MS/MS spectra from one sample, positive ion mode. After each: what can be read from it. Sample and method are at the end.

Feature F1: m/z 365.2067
strong (>30%): 166.0863 [C9H12NO2+ (loss of C10H17NO3)] 273.1596 [C16H21N2O2+ (loss of C3H8O3)] 319.1667 [C17H23N2O4+ (loss of C2H6O)] 291.1704 [C16H23N2O3+ (loss of C3H6O2)] 148.0742
medium (5-30%): 231.1517 301.1520 292.1742 194.0800 [C10H12NO3+ (loss of C9H17NO2)] 320.1665 274.1599 138.0882 126.0920 [C7H12NO+] 149.0848
What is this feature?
Ion formula probably C19H29N2O5+. Retention 172 s.

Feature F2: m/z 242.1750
strong (>30%): 242.1747 [C13H24NO3+ precursor]
medium (5-30%): 138.1277 [C9H16N+ (loss of C4H8O3)]
weak (<5%): 180.0820 152.1407 121.1012 [C9H13+ (loss of C4H11NO3)] 216.0630 166.0844 199.0400 122.0967 [C8H12N+ (loss of C5H12O3)] 156.1329 84.0441 [C4H6NO+ (loss of C9H18O2)] 150.1277 [C10H16N+ (loss of C3H8O3)] 136.9830 139.1080
Annotation?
Ion formula probably C13H24NO3+. Retention 178 s.

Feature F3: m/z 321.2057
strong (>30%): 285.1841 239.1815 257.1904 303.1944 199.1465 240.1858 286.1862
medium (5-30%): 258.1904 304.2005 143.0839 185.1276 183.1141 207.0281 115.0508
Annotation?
Composition C19H29O4+; not identified further. Retention 180 s.

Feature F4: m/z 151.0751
strong (>30%): 107.0847 [C8H11+ (loss of CO2)] 151.0758 [C9H11O2+ precursor]
medium (5-30%): 133.0648 [C9H9O+ (loss of H2O)] 105.0695 [C8H9+ (loss of CH2O2)] 91.0555 127.0687 106.0734 134.0740 108.0994 90.9746 124.0768 93.0713 132.0795 132.9578
What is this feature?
C9H11O2+; most likely C9H10O2 as [M+H]+. No structure assigned. This scan alone may not settle the call. Retention 185 s.
Candidates for C9H10O2 [M+H]+, with the chance of each: 3,4-Dimethylbenzoic acid, Cc1ccc(C(=O)O)cc1C (9%); 3,5-dimethylbenzoic acid, Cc1cc(C)cc(C(=O)O)c1 (5%); not listed (86%)

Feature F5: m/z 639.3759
strong (>30%): 593.3326 [C33H45N4O6+ (loss of C2H6O)] 468.2487 [C26H34N3O5+ (loss of C9H17NO2)] 594.3355
medium (5-30%): 469.2491 639.3723 [C35H51N4O7+ precursor] 344.1761 [C22H22N3O+] 285.1613 [C17H21N2O2+] 345.1851 [C24H25O2+] 301.1523 343.1674 595.3283 289.1644 213.1338 [C9H17N4O2+] 150.0849
What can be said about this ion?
C35H51N4O7+; most likely C35H50N4O7 as [M+H]+. No structure assigned. Likely class: Tetrapyrroles and derivatives. This scan alone may not settle the call. Retention 187 s.

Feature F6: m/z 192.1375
strong (>30%): 192.1391 [C12H18NO+ precursor]
medium (5-30%): 119.0492 [C8H7O+ (loss of C4H11N)]
weak (<5%): 185.0880 92.0575 131.0388 160.9484 100.0774 120.0616 107.0249 106.0416 122.0274 128.0195 163.0188 167.9461
What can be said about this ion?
Ion formula probably C12H18NO+. Likely class: Benzene and substituted derivatives. Retention 195 s.

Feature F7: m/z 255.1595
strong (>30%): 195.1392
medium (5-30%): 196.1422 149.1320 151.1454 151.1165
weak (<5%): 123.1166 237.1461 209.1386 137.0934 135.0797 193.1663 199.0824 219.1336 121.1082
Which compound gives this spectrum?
Ion formula probably C14H23O4+. This scan alone may not settle the call. Retention 204 s.

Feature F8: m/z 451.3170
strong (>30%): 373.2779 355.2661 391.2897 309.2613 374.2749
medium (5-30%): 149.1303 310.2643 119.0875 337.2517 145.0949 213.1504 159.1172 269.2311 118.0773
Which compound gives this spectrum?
Ion formula probably C25H43N2O5+. Retention 232 s.

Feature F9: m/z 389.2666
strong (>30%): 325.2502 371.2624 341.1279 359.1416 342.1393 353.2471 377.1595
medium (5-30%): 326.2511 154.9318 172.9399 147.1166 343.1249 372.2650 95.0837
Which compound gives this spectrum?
Composition C24H37O4+; not identified further. This scan alone may not settle the call. Some main peaks are unassigned, so the spectrum may be mixed. Retention 236 s.

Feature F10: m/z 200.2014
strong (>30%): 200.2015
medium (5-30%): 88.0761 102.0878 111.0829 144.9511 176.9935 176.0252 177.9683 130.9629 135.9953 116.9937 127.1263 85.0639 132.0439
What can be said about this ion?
C12H26NO+; most likely C12H25NO as [M+H]+. No structure assigned. Retention 266 s.

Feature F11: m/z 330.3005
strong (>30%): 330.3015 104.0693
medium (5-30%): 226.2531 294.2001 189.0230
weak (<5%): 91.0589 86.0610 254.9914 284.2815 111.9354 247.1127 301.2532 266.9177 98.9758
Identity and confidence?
Ion formula probably C19H40NO3+. Retention 272 s.

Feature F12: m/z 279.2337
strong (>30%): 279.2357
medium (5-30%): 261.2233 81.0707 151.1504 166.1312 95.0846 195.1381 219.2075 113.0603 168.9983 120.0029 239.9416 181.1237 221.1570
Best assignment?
Neutral losses: H2O to 261.2233. Small ions: 113.0603 C6H9O2+, 81.0707 C6H9+. No formula scored well. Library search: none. Retention 275 s.

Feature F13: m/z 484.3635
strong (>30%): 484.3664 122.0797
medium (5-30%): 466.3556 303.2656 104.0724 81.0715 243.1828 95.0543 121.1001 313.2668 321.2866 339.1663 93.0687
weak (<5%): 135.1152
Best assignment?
Ion formula probably C27H50NO6+. This scan alone may not settle the call. Retention 295 s.

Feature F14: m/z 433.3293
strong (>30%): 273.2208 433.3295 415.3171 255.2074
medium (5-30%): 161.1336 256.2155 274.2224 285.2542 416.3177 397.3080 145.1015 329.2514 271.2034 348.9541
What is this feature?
Composition C27H45O4+; not identified further. This scan alone may not settle the call. Retention 298 s.

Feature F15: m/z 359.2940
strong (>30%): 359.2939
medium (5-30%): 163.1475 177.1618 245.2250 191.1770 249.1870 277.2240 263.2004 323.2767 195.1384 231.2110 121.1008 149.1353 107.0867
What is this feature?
Composition C24H39O2+; not identified further. This scan alone may not settle the call. Retention 303 s.

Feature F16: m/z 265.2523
strong (>30%): 265.2509 [C18H33O+ precursor] 247.2433 [C18H31+ (loss of H2O)] 83.0851 [C6H11+ (loss of C12H22O)] 135.1161 [C10H15+ (loss of C8H18O)]
medium (5-30%): 121.0944 149.1364 95.0846 [C7H11+ (loss of C11H22O)] 81.0693 [C6H9+ (loss of C12H24O)] 97.1011 [C7H13+ (loss of C11H20O)] 113.0973 209.1861 93.0743 248.2491 107.0848 [C8H11+ (loss of C10H22O)]
Best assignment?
A weak lead: FA 18:1, C18H34O2, [M+H-H2O]+. Retention 326 s.

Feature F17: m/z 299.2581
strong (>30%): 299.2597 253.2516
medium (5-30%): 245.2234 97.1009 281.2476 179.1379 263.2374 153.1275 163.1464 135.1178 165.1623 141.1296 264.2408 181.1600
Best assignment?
Composition C18H35O3+; not identified further. This scan alone may not settle the call. Retention 332 s.

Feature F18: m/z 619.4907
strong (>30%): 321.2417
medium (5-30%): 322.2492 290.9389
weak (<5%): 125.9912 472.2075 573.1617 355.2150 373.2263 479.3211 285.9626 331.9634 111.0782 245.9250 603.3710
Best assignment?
Ion formula probably C36H68NaO6+. Retention 340 s.

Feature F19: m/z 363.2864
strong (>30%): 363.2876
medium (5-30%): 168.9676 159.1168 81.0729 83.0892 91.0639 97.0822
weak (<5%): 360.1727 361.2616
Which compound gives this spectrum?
Composition C21H40NaO3+; not identified further. This ion alone may not settle the call. Retention 341 s.

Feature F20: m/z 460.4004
strong (>30%): 460.3985 [C26H54NO5+ precursor] 442.3895 [C26H52NO4+ (loss of H2O)] 104.0701 [C4H10NO2+] 122.0791
medium (5-30%): 443.3938
weak (<5%): 424.3849 403.2103 123.0835 445.3943 444.3928 304.2693 247.8637 277.1061 423.1965
What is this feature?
A weak lead: Cer 26:0;O4, C26H53NO5, [M+H]+. This scan alone may not settle the call. Retention 343 s.

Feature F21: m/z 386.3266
strong (>30%): 386.3280 [C22H44NO4+ precursor] 368.3167 [C22H42NO3+ (loss of H2O)] 104.0700 [C4H10NO2+] 122.0808 [C4H12NO3+]
medium (5-30%): 369.3179 384.3184 86.0591 [C4H8NO+] 223.1289
weak (<5%): 107.0837 179.1016 357.2000 283.0612 226.1152 330.1740
Which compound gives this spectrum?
Ion formula probably C22H44NO4+. This scan alone may not settle the call. Retention 348 s.

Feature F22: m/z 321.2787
strong (>30%): 321.2788 [C21H37O2+ precursor]
medium (5-30%): 93.0707 [C7H9+] 95.0844 [C7H11+] 113.0592 [C6H9O2+] 81.0694 [C6H9+] 79.0543 [C6H7+] 87.0441 [C4H7O2+] 109.1001 [C8H13+] 135.1152 81.0326 [C5H5O+] 133.0998 97.1006 [C7H13+] 137.1344 145.1044
Which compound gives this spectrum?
C21H37O2+; most likely C21H36O2 as [M+H]+. No structure assigned. Retention 350 s.

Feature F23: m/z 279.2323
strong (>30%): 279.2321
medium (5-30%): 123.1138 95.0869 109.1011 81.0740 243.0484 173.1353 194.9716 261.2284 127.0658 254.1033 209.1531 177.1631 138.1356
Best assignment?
Ion formula probably C18H31O2+. Retention 360 s.

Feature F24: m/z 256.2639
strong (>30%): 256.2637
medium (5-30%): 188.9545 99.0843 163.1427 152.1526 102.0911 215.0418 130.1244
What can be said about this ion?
Ion formula probably C16H34NO+. This scan alone may not settle the call. Retention 369 s.

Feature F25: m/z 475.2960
strong (>30%): 363.1718 [C20H28O4P+ (loss of C8H16)] 419.2345 [C24H36O4P+ (loss of C4H8)] 251.0481
medium (5-30%): 420.2383 364.1782 [C20H29O4P+•] 307.1080 [C16H20O4P+ (loss of C12H24)] 308.1121 475.2910 [C28H44O4P+ precursor]
weak (<5%): 252.0388 175.0135 251.0173 365.1688 366.1830 421.2631
What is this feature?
[M+H]+ of C28H43O4P; best candidate, uncertain: bis(2,4-ditert-butylphenyl) hydrogen phosphate, CC(C)(C)c1ccc(OP(=O)(O)Oc2ccc(C(C)(C)C)cc2C(C)(C)C)c(C(C)(C)C)c1. Likely class: Organic phosphoric acids and derivatives. Retention 378 s.
Candidates for C28H43O4P [M+H]+, with the chance of each: bis(2,4-ditert-butylphenyl) hydrogen phosphate, CC(C)(C)c1ccc(OP(=O)(O)Oc2ccc(C(C)(C)C)cc2C(C)(C)C)c(C(C)(C)C)c1 (53%); not listed (47%)

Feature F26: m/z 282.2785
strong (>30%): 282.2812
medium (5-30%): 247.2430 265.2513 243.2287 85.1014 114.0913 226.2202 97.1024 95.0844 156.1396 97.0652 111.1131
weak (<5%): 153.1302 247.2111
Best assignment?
Neutral losses: NH3 to 265.2513. Small ions: 97.0652 C6H9O+, 85.1014 C6H13+. No formula scored well. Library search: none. Retention 380 s.

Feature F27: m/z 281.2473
strong (>30%): 263.2379 [C18H31O+ (loss of H2O)] 245.2285 83.0848 [C6H11+ (loss of C12H22O2)] 97.1012 [C7H13+ (loss of C11H20O2)] 161.1325
medium (5-30%): 81.0684 147.1171 [C11H15+ (loss of C7H18O2)] 95.0838 121.1012 [C9H13+ (loss of C9H20O2)] 181.1622 264.2430 133.0985 109.0993 221.2264 [C16H29+ (loss of C2H4O2)]
What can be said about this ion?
C18H33O2+; most likely C18H32O2 as [M+H]+. No structure assigned. Retention 387 s.

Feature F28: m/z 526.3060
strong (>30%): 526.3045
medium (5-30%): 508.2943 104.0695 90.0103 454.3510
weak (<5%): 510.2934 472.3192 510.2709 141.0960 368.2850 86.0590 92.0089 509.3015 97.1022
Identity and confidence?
Neutral losses: H2O to 508.2943. Small ions: 104.0695 C4H10NO2+, 86.0590 C4H8NO+. No formula scored well. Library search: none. Retention 390 s.

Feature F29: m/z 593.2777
strong (>30%): 593.2765 [C35H37N4O5+ precursor]
medium (5-30%): 533.2551 [C33H33N4O3+ (loss of C2H4O2)] 461.2331 [C30H29N4O+ (loss of C5H8O4)] 431.1854 445.2023 460.2253 505.2282
weak (<5%): 446.2065 [C26H28N3O4+ (loss of C9H9NO)] 432.1871 419.2187 [C27H31O4+ (loss of C8H6N4O)] 534.2572 565.2847 433.2057 [C30H27NO2+•] 430.1837
Identity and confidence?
Ion formula probably C35H37N4O5+. Likely class: Tetrapyrroles and derivatives. Retention 402 s.
Candidates for C35H36N4O5 [M+H]+, with the chance of each: C=Cc1c(C)c2[nH]c1=CC1=NC(=CC3=NC(=CC4=C(C)C(=CO)C(=N4)C=2)C(C)=C3CCC(=O)OC)C(CCC(=O)OC)=C1C (22%); C=CC1=C(C)c2cc3[nH]c(cc4nc(cc5[nH]c(cc1n2)c(C)c5CCC(=O)OC)C(CCC(=O)OC)=C4C)c(C)c3C=O (11%); C=CC1=C(C)C2=CC3=NC(=C(C)C3=CO)C=c3[nH]c(c(CCC(=O)OC)c3C)=CC3=NC(=CC1=N2)C(C)=C3CCC(=O)OC (6%); not listed (61%)
